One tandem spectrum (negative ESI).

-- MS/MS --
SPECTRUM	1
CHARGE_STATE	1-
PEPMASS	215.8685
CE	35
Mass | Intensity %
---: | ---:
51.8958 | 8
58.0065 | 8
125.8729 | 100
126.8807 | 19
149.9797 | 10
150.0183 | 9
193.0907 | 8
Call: Reads as inorganic or metal-containing ion. This scan alone may not settle the call. (p = 0.78). Retention time: 803 s.

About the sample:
Organism: Vibrio cholerae
MS platform: Thermo Fusion Orbitrap
Study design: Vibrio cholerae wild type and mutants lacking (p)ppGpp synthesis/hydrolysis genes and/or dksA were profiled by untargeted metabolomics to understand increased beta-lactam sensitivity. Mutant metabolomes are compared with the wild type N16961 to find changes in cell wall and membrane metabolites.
Run details: material: bacterial cells; strain: N16961 background; method: rp neg; sample source: Bacterial origin; factor: mutanat
Data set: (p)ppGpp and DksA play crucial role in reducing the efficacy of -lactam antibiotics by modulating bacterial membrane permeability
